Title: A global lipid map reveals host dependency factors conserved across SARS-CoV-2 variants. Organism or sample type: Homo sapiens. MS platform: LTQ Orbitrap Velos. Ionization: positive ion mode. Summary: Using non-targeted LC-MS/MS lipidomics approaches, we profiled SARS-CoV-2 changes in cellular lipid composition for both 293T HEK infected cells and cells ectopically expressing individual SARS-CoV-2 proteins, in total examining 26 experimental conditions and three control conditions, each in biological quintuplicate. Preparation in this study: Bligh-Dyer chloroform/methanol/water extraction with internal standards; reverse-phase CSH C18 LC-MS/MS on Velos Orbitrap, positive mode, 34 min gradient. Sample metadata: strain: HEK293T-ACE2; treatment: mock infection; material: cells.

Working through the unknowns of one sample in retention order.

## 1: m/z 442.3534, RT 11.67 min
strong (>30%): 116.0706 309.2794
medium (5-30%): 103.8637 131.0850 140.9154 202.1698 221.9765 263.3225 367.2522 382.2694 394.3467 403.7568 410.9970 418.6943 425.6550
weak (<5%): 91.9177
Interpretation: Tentative composition C25H48NO5+. This scan alone may not settle the call. (p = 0.73).
Annotated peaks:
309.2794: C20H37O2+ loss of C5H11NO3
131.0850: C10H11+
116.0706: C5H10NO2+

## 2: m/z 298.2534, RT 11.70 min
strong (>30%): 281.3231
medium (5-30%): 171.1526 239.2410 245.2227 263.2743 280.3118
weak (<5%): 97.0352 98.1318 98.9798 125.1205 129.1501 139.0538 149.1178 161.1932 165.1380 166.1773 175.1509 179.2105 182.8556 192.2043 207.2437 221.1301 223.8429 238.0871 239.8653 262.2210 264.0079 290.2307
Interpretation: Tentative composition C21H32N+. This scan alone may not settle the call. Some main peaks are unassigned, so the spectrum may be mixed.

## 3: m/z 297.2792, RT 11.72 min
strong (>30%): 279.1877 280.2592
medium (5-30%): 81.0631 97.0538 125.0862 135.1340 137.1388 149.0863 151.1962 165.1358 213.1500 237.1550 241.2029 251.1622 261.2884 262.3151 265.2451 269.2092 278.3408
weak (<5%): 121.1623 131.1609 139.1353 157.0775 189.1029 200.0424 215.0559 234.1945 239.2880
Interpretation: Tentative composition C19H37O2+. May be an in-source fragment. Some main peaks are unassigned, so the spectrum may be mixed.

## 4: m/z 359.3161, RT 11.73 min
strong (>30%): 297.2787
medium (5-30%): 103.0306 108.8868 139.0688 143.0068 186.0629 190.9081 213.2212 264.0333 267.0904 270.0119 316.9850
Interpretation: Tentative composition C21H43O4+.

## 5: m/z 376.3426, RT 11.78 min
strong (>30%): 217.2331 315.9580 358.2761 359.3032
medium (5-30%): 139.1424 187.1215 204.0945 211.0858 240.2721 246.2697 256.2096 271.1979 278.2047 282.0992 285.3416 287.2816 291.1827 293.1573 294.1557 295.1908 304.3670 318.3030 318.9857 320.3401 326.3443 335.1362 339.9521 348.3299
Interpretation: Tentative composition C21H46NO4+. Some main peaks are unassigned, so the spectrum may be mixed.

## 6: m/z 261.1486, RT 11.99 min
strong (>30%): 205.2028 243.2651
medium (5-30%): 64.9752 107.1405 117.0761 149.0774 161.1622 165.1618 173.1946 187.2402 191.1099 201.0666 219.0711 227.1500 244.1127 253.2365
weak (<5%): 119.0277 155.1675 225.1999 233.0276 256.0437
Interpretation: Tentative composition C16H21O3+. This scan alone may not settle the call. Some main peaks are unassigned, so the spectrum may be mixed.

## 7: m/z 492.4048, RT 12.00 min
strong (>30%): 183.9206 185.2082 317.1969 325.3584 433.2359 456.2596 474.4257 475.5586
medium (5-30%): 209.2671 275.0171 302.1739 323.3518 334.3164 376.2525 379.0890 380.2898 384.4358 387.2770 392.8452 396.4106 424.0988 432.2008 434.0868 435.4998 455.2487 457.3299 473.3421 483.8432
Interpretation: Tentative composition C30H54NO4+. This scan alone may not settle the call. Some main peaks are unassigned, so the spectrum may be mixed.

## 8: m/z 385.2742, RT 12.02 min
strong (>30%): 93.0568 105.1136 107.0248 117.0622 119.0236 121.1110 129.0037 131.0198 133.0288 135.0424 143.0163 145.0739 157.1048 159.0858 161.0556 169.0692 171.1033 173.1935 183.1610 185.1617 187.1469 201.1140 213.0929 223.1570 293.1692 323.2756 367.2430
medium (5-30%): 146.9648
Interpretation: Tentative composition C25H37O3+. Some main peaks are unassigned, so the spectrum may be mixed.

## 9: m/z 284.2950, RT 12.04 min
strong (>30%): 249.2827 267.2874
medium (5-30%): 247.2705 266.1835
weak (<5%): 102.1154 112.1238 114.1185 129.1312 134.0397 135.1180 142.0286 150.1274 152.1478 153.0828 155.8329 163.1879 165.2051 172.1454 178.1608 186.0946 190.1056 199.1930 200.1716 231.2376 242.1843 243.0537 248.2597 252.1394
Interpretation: Tentative composition C18H38NO+. Some main peaks are unassigned, so the spectrum may be mixed.

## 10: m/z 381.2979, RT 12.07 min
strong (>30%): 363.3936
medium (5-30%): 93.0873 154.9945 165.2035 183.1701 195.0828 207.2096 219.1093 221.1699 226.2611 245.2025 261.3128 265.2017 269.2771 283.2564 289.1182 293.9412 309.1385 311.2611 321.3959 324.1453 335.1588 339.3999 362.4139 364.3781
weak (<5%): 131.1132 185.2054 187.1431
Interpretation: Ion formula C21H42NaO4+; adduct and structure open. Another ion of the same compound would help confirm this. Some main peaks are unassigned, so the spectrum may be mixed.

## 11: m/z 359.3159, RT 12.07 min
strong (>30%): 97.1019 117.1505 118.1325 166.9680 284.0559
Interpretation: Ion formula C21H43O4+; adduct and structure open.

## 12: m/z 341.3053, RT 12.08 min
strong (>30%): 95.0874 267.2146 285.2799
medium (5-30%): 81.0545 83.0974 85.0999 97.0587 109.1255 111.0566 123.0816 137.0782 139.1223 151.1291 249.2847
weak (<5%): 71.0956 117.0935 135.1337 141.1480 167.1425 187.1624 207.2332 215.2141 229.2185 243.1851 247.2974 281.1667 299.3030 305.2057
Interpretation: Likely formula C21H40O3 ([M+H]+, ion C21H41O3+). Some main peaks are unassigned, so the spectrum may be mixed.

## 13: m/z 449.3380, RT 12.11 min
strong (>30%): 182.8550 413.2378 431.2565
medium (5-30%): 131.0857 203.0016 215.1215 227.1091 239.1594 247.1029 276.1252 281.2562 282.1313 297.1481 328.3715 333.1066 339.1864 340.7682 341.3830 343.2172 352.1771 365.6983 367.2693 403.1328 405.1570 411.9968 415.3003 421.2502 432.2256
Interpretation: Tentative composition C26H45N2O4+. This scan alone may not settle the call. Some main peaks are unassigned, so the spectrum may be mixed.

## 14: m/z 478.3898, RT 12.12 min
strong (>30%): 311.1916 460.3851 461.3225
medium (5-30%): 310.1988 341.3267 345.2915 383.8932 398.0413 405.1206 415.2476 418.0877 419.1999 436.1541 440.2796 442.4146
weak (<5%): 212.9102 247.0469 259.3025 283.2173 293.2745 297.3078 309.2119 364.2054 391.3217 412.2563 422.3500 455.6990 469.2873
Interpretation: Tentative composition C29H52NO4+. Some main peaks are unassigned, so the spectrum may be mixed.

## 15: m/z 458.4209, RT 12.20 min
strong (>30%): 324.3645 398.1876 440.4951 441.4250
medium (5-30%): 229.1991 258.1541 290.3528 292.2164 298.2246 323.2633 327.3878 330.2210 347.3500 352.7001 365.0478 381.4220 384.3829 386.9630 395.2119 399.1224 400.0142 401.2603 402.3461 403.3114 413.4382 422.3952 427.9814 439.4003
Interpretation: Tentative composition C27H56NO4+. Some main peaks are unassigned, so the spectrum may be mixed.

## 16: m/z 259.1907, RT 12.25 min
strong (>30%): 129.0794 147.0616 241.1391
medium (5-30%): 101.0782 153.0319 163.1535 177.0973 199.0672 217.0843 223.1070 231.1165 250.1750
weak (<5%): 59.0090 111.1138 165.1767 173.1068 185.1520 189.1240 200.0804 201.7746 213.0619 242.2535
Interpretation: Tentative composition C14H27O4+. This scan alone may not settle the call. Some main peaks are unassigned, so the spectrum may be mixed.

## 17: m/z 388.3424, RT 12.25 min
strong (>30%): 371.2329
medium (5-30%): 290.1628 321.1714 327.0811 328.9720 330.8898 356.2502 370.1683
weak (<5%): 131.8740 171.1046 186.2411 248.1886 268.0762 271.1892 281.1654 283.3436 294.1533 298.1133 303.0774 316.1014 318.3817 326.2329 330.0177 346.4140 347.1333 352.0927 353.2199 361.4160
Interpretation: Tentative composition C22H46NO4+. This scan alone may not settle the call. Some main peaks are unassigned, so the spectrum may be mixed.

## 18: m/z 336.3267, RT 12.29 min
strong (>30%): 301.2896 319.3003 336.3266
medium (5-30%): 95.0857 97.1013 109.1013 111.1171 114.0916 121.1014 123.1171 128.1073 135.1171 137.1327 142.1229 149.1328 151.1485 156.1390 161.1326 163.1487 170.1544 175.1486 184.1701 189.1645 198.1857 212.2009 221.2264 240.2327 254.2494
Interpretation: Ion formula C22H42NO+; adduct and structure open. (p = 0.99).
Annotated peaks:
336.3266: C22H42NO+ (precursor)
319.3003: C22H39O+ loss of NH3
301.2896: C22H37+ loss of H2O + NH3
240.2327: C15H30NO+ loss of C7H12
221.2264: C16H29+ loss of C6H13NO
212.2009: C13H26NO+ loss of C9H16
198.1857: C12H24NO+ loss of C10H18
184.1701: C11H22NO+ loss of C11H20
175.1486: C13H19+ loss of C9H23NO
170.1544: C10H20NO+ loss of C12H22
163.1487: C12H19+ loss of C10H23NO
161.1326: C12H17+ loss of C10H25NO
156.1390: C9H18NO+ loss of C13H24
151.1485: C11H19+ loss of C11H23NO
149.1328: C11H17+ loss of C11H25NO
142.1229: C8H16NO+ loss of C14H26
137.1327: C10H17+ loss of C12H25NO
135.1171: C10H15+
128.1073: C7H14NO+
123.1171: C9H15+
121.1014: C9H13+
114.0916: C6H12NO+
111.1171: C8H15+
109.1013: C8H13+
97.1013: C7H13+
95.0857: C7H11+

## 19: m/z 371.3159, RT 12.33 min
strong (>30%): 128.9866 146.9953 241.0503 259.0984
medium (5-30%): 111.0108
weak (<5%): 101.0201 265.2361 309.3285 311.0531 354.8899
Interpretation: Ion formula C22H43O4+; adduct and structure open. This scan alone may not settle the call. Some main peaks are unassigned, so the spectrum may be mixed.
